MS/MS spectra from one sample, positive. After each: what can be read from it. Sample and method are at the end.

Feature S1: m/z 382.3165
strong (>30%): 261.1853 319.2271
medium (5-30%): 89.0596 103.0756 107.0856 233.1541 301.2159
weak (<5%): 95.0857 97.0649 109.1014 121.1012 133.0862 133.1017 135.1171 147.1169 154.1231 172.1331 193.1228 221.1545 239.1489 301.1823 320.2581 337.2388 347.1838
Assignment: Ion formula C19H44NO6+; adduct and structure open. A better scan would help confirm this. Some main peaks are unassigned, so the spectrum may be mixed. tR 9.8 min.

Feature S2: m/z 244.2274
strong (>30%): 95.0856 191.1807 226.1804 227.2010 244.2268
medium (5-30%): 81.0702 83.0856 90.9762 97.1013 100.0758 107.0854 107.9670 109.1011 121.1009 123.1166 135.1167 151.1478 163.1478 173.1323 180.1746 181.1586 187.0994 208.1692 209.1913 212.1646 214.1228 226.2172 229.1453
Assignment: Neutral losses: NH3 to 227.2010, H2O to 226.2172. Tentatively N-lauroylethanolamine, CCCCCCCCCCCC(=O)NCCO or a related isomer (C14H29NO2, [M+H]+). Class: Organonitrogen compounds. tR 9.7 min.

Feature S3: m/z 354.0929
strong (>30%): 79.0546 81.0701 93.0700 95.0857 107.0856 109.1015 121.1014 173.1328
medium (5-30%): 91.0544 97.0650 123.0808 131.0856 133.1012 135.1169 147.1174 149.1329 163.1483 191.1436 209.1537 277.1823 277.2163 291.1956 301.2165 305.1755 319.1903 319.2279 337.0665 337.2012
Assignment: Neutral losses: NH3 to 337.0665. Low-mass fragments fit 95.0857 C7H11+, 93.0700 C7H9+, 81.0701 C6H9+. Tentative formulas, best first: C17H21ClNO3S+ (86% of fragment height). tR 9.5 min.

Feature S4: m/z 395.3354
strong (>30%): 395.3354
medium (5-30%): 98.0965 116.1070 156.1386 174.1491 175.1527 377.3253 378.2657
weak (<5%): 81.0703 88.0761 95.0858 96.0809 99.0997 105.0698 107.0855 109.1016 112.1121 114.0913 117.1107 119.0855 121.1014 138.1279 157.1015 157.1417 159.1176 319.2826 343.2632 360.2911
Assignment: Neutral losses: H2O to 377.3253. Best ion formula, uncertain: C24H44NO3+. The selected precursor is its M+1 isotope peak. tR 9.4 min.

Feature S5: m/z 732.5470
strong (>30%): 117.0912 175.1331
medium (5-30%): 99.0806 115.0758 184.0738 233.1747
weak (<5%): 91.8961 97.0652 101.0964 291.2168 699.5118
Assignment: [M+NH4]+ of C36H74O13, probably PPG (12), CC(O)COC(C)COC(C)COC(C)COC(C)COC(C)COC(C)COC(C)COC(C)COC(C)COC(C)COC(C)CO. Class: Organooxygen compounds. tR 9.7 min.
Possible structures for C36H74O13 [M+NH4]+ (probability): PPG (12), CC(O)COC(C)COC(C)COC(C)COC(C)COC(C)COC(C)COC(C)COC(C)COC(C)COC(C)COC(C)CO 0.89; none of these 0.11

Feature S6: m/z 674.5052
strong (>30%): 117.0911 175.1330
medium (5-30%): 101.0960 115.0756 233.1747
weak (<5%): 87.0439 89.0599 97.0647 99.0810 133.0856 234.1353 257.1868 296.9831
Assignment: Assigned ions: 233.1747 C12H25O4+, 175.1330 C9H19O3+, 117.0911 C6H13O2+, 115.0756 C6H11O2+, 101.0960 C6H13O+, 89.0599 C4H9O2+. [M+NH4]+ of C33H68O12, probably PPG (11), CC(O)COC(C)COC(C)COC(C)COC(C)COC(C)COC(C)COC(C)COC(C)COC(C)COC(C)CO. Class: Organooxygen compounds. tR 9.4 min.
Possible structures for C33H68O12 [M+NH4]+ (probability): PPG (11), CC(O)COC(C)COC(C)COC(C)COC(C)COC(C)COC(C)COC(C)COC(C)COC(C)COC(C)CO 0.71; none of these 0.29

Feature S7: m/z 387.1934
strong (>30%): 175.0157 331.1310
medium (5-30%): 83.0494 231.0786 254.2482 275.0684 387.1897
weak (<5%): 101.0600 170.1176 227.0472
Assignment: Neutral losses: C4H8 to 331.1310. Ion C21H27N2O5+, likely [M+H]+ of C21H26N2O5; structure open. tR 9.5 min.

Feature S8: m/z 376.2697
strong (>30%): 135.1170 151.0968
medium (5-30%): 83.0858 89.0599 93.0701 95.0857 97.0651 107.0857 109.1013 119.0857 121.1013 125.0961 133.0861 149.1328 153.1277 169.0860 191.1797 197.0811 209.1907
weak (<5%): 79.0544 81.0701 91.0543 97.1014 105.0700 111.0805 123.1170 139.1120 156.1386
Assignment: Main product ions: 151.0968 C6H15O4+, 135.1170 C10H15+. Ion C19H38NO6+, likely [M+NH4]+ of C19H34O6; structure open. tR 9.6 min.

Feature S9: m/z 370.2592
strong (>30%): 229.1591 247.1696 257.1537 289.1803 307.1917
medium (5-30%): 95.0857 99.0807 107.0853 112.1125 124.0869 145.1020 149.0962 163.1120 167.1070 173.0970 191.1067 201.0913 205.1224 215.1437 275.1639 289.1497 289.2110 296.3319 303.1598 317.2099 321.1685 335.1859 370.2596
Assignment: Fragments: 307.1917 C18H27O4+, 289.1803 C18H25O3+, 275.1639 C17H23O3+, 257.1537 C17H21O2+, 201.0913 C13H13O2+, 149.0962 C10H13O+. Best ion formula, uncertain: C20H36NO5+. tR 9.5 min.

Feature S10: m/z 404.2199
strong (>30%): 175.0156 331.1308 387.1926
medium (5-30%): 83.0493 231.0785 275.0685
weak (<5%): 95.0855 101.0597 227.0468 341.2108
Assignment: Likely metal adduct ion. tR 9.5 min.

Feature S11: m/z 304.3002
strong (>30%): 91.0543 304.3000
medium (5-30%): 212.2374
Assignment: Benzododecinium, CCCCCCCCCCCC[N+](C)(C)Cc1ccccc1 or a close isomer (C21H38N, [M]+). Class: Benzene and substituted derivatives. tR 9.7 min.
Possible structures for C21H38N [M]+ (probability): Benzododecinium, CCCCCCCCCCCC[N+](C)(C)Cc1ccccc1 0.97; none of these 0.03

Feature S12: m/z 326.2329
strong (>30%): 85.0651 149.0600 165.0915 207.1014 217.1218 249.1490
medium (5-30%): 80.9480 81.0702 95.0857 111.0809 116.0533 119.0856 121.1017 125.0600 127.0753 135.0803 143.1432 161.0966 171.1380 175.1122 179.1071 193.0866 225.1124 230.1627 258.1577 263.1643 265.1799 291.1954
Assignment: Neutral losses: H2O + NH3 to 291.1954. Fragment formulas: 249.1490 C15H21O3+, 165.0915 C10H13O2+, 149.0600 C9H9O2+, 85.0651 C5H9O+. Ion C18H32NO4+, likely [M+NH4]+ of C18H28O4; structure open. tR 9.7 min.

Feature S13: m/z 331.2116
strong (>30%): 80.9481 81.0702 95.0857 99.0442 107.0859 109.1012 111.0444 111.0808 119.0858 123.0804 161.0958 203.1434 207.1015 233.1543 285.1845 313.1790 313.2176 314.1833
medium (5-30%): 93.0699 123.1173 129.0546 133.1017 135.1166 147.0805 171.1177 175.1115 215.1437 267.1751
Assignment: Ion C17H31O6+, likely [M+H]+ of C17H30O6; structure open. Class: Fatty Acyls. A better scan would help confirm this. tR 9.6 min.

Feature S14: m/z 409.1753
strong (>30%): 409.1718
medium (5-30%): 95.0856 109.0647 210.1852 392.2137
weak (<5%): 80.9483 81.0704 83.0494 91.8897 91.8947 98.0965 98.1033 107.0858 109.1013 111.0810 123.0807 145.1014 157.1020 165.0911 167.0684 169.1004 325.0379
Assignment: Best ion formula, uncertain: C21H26N2NaO5+. Another ion of the same compound would help confirm this. tR 9.5 min.

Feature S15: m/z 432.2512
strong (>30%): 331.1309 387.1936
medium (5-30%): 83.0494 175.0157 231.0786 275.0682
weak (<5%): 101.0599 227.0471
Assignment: Neutral losses: C2H7N to 387.1936. Low-mass fragments fit 83.0494 C5H7O+. Tentative formulas, best first: C21H39NO6P+ (97% of fragment height). tR 9.5 min.

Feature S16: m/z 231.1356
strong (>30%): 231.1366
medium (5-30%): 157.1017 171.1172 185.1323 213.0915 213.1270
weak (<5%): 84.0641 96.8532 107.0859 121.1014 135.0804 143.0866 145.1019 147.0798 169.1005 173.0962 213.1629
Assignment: Ion C13H20NaO2+, likely [M+Na]+ of C13H20O2; structure open. Another ion of the same compound would help confirm this. tR 9.6 min.

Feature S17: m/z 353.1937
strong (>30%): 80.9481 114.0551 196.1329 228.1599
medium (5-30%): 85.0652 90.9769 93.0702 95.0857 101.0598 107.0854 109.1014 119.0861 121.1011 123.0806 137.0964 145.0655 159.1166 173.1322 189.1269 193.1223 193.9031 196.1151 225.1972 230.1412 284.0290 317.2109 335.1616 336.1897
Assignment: Ion formula C17H30NaO6+; adduct and structure open. Another ion of the same compound would help confirm this. tR 9.6 min.

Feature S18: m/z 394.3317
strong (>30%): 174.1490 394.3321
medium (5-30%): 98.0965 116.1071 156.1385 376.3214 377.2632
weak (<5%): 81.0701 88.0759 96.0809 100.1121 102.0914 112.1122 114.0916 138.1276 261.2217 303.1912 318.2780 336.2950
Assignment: Neutral losses: H2O to 376.3214. Fragment formulas: 376.3214 C24H42NO2+, 174.1490 C9H20NO2+, 156.1385 C9H18NO+, 98.0965 C6H12N+. Best ion formula, uncertain: C24H44NO3+. tR 9.4 min.

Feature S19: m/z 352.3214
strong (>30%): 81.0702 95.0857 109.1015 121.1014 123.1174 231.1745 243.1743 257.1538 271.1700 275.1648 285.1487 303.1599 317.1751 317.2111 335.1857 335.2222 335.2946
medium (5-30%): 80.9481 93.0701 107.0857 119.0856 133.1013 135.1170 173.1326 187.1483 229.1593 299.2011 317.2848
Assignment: Neutral losses: NH3 to 335.2946, H2O + NH3 to 317.2848. Ion C22H42NO2+, likely [M+NH4]+ of C22H38O2; structure open. tR 9.7 min.

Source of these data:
Source given for the study: Ocean Environmental Samples
Acquired on: Q Exactive
Method: Q Exactive LC-MS
Study: 220420 PlumesBlooms EnvMetabOrbi
Tags: Ocean
